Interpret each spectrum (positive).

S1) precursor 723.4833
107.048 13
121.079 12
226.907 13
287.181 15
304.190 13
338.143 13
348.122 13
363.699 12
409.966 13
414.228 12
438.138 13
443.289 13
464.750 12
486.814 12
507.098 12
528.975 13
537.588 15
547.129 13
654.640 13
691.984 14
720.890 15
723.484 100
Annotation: Ion formula probably C35H72NaO13+. This ion alone may not settle the call. Some main peaks are unassigned, so the spectrum may be mixed. Observed at 541 s.

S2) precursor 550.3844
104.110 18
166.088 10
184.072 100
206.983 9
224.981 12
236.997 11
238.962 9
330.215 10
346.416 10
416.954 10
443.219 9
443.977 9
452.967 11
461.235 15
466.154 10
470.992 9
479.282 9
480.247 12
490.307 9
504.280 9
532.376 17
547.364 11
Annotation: C28H57NO7P+; most likely C28H56NO7P as [M+H]+. No structure assigned. Observed at 577 s.
Fragment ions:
  184.072 C5H15NO4P+
  532.376 C28H55NO6P+ (loss of H2O)

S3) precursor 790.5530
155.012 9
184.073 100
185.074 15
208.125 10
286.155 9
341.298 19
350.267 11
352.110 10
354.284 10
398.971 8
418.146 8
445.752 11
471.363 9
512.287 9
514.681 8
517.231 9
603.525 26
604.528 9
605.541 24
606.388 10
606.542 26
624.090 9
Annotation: Ion formula probably C42H81NO10P+. Observed at 685 s.
Fragment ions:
  184.073 C5H15NO4P+
  286.155 C14H25NO3P+
  350.267 C21H36NO3+
  471.363 C27H51O6+
  606.542 C38H72NO4+

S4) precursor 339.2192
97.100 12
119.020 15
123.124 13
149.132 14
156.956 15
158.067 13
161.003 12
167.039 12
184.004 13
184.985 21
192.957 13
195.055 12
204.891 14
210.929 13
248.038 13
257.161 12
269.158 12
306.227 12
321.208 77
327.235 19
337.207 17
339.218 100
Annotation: Losses from the precursor: H2O to 321.208. Fragments with one fitting formula: 97.100 C7H13+. Observed at 689 s.

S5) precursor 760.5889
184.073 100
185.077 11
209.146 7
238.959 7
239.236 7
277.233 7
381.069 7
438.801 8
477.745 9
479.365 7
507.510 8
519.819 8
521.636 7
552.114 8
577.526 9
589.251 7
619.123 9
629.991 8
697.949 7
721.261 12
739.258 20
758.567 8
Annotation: Likely the lipid PC 34:1 (C42H82NO8P, [M+H]+). This scan alone may not settle the call. Observed at 703 s.
Fragment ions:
  184.073 C5H15NO4P+
  239.236 C16H31O+
  507.510 C34H67O2+
  577.526 C34H74O4P+

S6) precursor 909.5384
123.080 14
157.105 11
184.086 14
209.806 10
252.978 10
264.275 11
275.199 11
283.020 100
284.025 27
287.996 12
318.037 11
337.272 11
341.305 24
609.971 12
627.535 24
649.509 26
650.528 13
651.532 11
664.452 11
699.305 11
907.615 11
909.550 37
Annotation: Ion formula probably C47H83NaO13P+. This scan alone may not settle the call. Observed at 745 s.
Fragment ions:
  123.080 C8H11O+
  341.305 C21H41O3+
  699.305 C32H53NaO13P+
  909.550 C47H83NaO13P+ (precursor)

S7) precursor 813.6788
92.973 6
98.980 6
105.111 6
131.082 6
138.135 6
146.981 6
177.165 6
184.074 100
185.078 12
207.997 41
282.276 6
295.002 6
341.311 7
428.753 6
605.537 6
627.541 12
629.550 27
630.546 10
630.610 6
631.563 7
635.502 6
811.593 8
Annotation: Likely the lipid SM 42:2;O2 (C47H93N2O6P, [M+H]+). Observed at 753 s.
Fragment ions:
  92.973 CH2O3P+
  131.082 C5H11N2O2+
  184.074 C12H10NO+
  282.276 C18H36NO+

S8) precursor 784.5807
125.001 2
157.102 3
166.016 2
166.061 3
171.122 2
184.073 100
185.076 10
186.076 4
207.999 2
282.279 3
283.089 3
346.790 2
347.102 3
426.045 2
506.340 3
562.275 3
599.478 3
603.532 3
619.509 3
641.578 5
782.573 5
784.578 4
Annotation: C44H83NO8P+; most likely C44H82NO8P as [M+H]+. No structure assigned. Observed at 760 s.
Fragment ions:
  184.073 C5H15NO4P+

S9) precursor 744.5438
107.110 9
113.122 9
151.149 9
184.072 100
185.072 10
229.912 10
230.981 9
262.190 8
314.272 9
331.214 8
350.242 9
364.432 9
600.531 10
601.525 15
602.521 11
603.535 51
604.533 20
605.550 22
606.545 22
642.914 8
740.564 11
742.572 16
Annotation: Fragments with one fitting formula: 151.149 C11H19+. Observed at 770 s.

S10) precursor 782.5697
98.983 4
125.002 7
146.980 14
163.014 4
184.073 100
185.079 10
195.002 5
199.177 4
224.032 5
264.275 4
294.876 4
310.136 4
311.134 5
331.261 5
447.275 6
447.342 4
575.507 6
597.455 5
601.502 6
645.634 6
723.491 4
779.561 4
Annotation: Ion formula probably C44H81NO8P+. Observed at 774 s.
Fragment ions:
  163.014 C5H8O4P+
  184.073 C5H15NO4P+
  331.261 C22H35O2+
  723.491 C41H72O8P+ (loss of C3H9N)

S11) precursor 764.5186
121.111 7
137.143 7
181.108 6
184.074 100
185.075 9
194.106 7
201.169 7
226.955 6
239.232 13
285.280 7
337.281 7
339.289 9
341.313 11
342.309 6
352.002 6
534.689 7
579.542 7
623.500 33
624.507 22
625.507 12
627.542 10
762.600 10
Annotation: Ion formula probably C43H75NO8P+. Observed at 781 s.
Fragment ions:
  181.108 C7H17O5+
  184.074 C5H15NO4P+
  285.280 C18H37O2+
  339.289 C21H39O3+
  624.507 C37H71NO4P+

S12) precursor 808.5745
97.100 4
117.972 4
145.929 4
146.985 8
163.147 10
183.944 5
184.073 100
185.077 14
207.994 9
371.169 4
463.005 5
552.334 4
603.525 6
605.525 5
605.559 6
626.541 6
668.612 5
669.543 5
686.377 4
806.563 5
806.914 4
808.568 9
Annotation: Ion formula probably C42H83NO11P+. This scan alone may not settle the call. Observed at 784 s.
Fragment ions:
  97.100 C7H13+
  146.985 C4H4O4P+
  163.147 C12H19+
  184.073 C5H15NO4P+
  371.169 C18H27O8+
  605.525 C35H74O5P+
  605.559 C36H78O4P+
  669.543 C36H78O8P+
Chance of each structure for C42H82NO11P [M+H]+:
  CCCCCCCCCCCCCCCC(=O)OCC(COP(=O)([O-])OCC[N+](C)(C)C)OC(=O)CCCCCCCC1OOC(CCCCCCCC)O1 22%
  not listed 78%

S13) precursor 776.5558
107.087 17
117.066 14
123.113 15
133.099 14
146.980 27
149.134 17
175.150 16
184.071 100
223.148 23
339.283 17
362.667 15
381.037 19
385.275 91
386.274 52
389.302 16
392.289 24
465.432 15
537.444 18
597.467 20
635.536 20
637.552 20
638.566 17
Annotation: Ion formula probably C45H79NO7P+. Observed at 817 s.
Fragment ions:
  184.071 C5H15NO4P+
  223.148 C17H19+
  385.275 C25H37O3+
  389.302 C25H41O3+
  392.289 C20H43NO4P+
  537.444 C33H62O3P+
  637.552 C43H73O3+

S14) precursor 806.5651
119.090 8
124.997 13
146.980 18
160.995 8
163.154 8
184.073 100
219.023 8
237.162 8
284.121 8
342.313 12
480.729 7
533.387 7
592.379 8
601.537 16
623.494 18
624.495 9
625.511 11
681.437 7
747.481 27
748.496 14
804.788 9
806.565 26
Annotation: Likely the lipid PC 38:6 (C46H80NO8P, [M+H]+). Observed at 817 s.
Fragment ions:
  184.073 C5H15NO4P+
  342.313 C24H40N+
  806.565 C46H81NO8P+ (precursor)

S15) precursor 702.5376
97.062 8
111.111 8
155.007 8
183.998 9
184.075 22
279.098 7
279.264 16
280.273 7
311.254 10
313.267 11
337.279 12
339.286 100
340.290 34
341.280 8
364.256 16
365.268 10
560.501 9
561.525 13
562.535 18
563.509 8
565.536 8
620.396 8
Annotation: Ion formula probably C39H77NO7P+. Observed at 831 s.
Fragment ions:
  184.075 C12H10NO+
  279.098 C11H20O6P+
  339.286 C21H39O3+
  341.280 C24H37O+
  365.268 C22H37O4+
  560.501 C36H66NO3+
  561.525 C37H69O3+
  562.535 C33H73NO3P+

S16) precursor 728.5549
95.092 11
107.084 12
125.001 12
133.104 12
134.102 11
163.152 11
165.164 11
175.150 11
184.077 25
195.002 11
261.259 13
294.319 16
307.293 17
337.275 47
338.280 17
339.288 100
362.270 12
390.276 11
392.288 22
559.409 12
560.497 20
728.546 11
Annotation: Ion formula probably C41H79NO7P+. Class: Glycerophospholipids. Observed at 833 s.
Fragment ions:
  107.084 C8H11+
  165.164 C12H21+
  261.259 C19H33+
  337.275 C21H37O3+
  339.288 C21H39O3+
  362.270 C22H36NO3+
  392.288 C20H43NO4P+
  559.409 C31H60O6P+

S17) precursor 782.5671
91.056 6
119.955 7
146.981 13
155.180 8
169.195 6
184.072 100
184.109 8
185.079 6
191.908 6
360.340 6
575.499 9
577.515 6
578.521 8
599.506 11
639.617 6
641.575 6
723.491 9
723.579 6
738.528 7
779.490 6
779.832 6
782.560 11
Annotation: Likely the lipid PC 36:4 (C44H80NO8P, [M+H]+). Observed at 843 s.
Fragment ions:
  155.180 C11H23+
  169.195 C12H25+
  184.072 C5H15NO4P+
  184.109 C6H19NO3P+
  185.079 C9H13O4+
  575.499 C37H67O4+
  577.515 C37H69O4+
  578.521 C33H73NO4P+
  723.491 C41H72O8P+ (loss of C3H9N)

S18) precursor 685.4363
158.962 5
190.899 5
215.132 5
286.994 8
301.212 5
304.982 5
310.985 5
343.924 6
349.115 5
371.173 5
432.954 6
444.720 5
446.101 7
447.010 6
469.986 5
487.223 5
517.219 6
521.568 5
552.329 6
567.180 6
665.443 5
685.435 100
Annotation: The ion is C42H63NaO4P+. This ion alone may not settle the call. Observed at 886 s.

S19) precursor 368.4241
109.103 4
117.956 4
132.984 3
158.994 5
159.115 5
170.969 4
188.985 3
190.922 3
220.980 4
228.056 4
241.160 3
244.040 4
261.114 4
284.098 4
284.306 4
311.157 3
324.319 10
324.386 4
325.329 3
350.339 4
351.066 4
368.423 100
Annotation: Ion formula probably C25H54N+. Observed at 903 s.

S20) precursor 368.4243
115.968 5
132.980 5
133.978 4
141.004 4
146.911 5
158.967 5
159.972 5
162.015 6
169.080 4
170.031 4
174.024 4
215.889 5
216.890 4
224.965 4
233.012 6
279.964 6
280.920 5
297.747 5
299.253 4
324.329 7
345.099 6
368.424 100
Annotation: Ion formula probably C25H54N+. Observed at 965 s.

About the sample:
Species: Homo sapiens
Mass spectrometer: maXis
Method: aqueous extract, maXis
Material: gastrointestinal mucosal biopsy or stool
Data set: Human dataset
Keywords: Human, Gastrointestinal tract
